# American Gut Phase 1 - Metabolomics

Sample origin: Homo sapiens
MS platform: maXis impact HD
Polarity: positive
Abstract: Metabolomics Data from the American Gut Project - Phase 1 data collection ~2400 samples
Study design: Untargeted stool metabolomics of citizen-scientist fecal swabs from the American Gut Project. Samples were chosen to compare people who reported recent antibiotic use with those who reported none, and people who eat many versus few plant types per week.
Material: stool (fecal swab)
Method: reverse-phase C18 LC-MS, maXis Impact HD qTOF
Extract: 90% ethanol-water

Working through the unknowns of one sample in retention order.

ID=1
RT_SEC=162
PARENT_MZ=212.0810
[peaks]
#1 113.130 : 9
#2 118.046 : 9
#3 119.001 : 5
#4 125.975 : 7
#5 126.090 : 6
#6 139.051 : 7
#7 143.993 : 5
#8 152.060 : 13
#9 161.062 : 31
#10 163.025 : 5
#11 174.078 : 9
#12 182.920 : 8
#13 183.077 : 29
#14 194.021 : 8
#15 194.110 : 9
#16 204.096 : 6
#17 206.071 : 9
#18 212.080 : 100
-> Tentative composition C12H10N3O+. A better scan would help confirm this.

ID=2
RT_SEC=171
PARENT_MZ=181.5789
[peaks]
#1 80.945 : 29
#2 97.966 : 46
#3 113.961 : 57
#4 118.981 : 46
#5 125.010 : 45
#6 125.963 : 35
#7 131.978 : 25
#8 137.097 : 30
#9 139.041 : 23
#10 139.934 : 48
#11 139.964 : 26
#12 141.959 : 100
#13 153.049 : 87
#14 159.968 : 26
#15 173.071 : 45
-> Reads as inorganic or metal-containing ion.

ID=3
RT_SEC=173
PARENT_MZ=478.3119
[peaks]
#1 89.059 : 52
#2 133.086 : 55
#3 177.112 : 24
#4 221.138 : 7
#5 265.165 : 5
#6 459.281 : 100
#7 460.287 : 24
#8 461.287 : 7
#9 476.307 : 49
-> Fragments with one fitting formula: 133.086 C6H13O3+, 89.059 C4H9O2+. Possible markers: 133.086 (polyethylene glycol unit), 89.059 (polyethylene glycol unit).

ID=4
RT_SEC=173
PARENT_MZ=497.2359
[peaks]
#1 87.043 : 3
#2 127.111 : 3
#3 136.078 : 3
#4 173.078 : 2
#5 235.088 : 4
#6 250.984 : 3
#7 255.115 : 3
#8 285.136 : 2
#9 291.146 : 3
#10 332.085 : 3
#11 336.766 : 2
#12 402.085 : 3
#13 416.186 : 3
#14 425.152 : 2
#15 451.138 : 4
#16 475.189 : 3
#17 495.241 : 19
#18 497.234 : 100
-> Fragments with one fitting formula: 127.111 C8H15O+, 87.043 C4H7O2+.

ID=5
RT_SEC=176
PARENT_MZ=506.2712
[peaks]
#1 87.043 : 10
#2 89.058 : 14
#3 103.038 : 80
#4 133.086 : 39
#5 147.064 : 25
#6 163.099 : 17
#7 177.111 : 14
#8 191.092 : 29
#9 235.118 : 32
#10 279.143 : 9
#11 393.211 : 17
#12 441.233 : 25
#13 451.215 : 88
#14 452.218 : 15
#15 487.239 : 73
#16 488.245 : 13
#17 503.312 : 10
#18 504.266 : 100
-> Fragments with one fitting formula: 133.086 C6H13O3+, 103.038 C4H7O3+, 87.043 C4H7O2+. Possible markers: 133.086 (polyethylene glycol unit).

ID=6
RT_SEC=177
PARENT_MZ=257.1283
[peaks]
#1 91.055 : 4 "C7H7+"
#2 93.070 : 5 "C7H9+"
#3 121.065 : 100 "C8H9O+"
#4 122.068 : 9
#5 137.071 : 13 "C7H9N2O+"
#6 138.078 : 4
#7 201.130 : 5
#8 257.128 : 71 "precursor"
-> Tentative composition C15H17N2O2+. A better scan would help confirm this.

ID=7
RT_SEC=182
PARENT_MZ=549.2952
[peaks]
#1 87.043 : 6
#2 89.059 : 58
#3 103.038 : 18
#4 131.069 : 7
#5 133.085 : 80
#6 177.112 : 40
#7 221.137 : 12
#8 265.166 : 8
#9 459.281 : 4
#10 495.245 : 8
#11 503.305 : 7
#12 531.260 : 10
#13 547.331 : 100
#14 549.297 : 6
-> Fragments with one fitting formula: 103.038 C4H7O3+, 89.059 C4H9O2+. Possible markers: 89.059 (polyethylene glycol unit).

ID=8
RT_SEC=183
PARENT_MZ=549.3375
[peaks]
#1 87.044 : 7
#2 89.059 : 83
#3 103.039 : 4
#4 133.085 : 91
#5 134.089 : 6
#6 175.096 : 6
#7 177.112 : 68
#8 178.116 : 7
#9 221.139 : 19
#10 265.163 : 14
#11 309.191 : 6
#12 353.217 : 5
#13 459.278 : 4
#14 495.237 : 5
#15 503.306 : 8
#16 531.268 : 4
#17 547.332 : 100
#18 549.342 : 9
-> Fragments with one fitting formula: 89.059 C4H9O2+, 87.044 C4H7O2+. Possible markers: 89.059 (polyethylene glycol unit).

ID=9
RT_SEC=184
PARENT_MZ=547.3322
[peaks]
#1 87.044 : 6 "C4H7O2+"
#2 89.059 : 50 "C4H9O2+"
#3 90.062 : 5
#4 103.038 : 6 "C4H7O3+"
#5 131.071 : 6 "C6H11O3+"
#6 133.085 : 80 "C6H13O3+"
#7 134.090 : 8
#8 177.112 : 52 "C8H17O4+"
#9 178.114 : 8
#10 221.137 : 20 "C10H21O5+"
#11 222.141 : 4
#12 265.165 : 10 "C12H25O6+"
#13 283.178 : 6
#14 309.192 : 13
#15 397.236 : 5
#16 459.276 : 4
#17 503.311 : 12
#18 547.334 : 100 "precursor"
-> [M+H]+ of C24H50O13, probably dodecaethylene glycol, OCCOCCOCCOCCOCCOCCOCCOCCOCCOCCOCCOCCO. A better scan would help confirm this.
Candidates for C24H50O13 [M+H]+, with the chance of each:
  dodecaethylene glycol, OCCOCCOCCOCCOCCOCCOCCOCCOCCOCCOCCOCCO, p=74%
  OCCOCCOCCOCCOCCOCCCCOCCOCCOCCOCCOCCOO, p=8%
  not listed, p=18%

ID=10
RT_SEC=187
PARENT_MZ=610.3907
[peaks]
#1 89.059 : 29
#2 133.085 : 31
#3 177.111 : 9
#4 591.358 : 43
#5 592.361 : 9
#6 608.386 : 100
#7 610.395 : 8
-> Fragments with one fitting formula: 133.085 C6H13O3+, 89.059 C4H9O2+. Possible markers: 133.085 (polyethylene glycol unit), 89.059 (polyethylene glycol unit).

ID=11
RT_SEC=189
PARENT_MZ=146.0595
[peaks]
#1 92.052 : 3
#2 117.054 : 3
#3 118.064 : 73 "C8H8N+ loss of CO"
#4 122.022 : 3
#5 146.059 : 100 "precursor"
-> Composition C9H8NO+; not identified further. A better scan would help confirm this.

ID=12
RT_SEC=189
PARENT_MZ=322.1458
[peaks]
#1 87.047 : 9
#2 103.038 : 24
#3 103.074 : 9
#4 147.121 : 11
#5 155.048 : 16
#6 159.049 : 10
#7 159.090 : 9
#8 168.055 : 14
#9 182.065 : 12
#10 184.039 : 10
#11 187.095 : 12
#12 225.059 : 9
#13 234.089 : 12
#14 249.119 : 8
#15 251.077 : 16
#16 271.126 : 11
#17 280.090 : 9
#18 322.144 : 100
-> Fragments with one fitting formula: 103.038 C4H7O3+.

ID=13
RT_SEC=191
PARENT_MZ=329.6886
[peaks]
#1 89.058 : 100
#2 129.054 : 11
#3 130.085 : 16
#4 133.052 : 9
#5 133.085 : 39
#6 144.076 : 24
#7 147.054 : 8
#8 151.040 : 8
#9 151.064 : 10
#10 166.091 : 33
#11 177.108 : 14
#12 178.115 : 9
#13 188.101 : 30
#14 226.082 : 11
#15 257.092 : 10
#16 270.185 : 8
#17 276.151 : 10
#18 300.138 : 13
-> Fragments with one fitting formula: 129.054 C6H9O3+.

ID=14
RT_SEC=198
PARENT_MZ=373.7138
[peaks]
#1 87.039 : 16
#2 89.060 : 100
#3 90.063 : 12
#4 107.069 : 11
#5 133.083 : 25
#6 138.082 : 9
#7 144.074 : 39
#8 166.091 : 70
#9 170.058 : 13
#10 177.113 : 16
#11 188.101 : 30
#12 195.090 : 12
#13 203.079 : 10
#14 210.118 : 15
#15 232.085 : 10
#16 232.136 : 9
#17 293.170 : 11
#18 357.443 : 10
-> Fragments with one fitting formula: 89.060 C4H9O2+. Possible markers: 89.060 (polyethylene glycol unit).

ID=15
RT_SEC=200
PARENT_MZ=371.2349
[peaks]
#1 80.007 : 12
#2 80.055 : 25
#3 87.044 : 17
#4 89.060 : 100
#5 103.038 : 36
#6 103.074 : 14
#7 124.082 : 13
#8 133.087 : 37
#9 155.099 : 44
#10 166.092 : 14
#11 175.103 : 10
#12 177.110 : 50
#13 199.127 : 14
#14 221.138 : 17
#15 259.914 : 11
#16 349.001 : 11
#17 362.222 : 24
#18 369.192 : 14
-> Fragments with one fitting formula: 89.060 C4H9O2+, 87.044 C4H7O2+. Possible markers: 89.060 (polyethylene glycol unit).
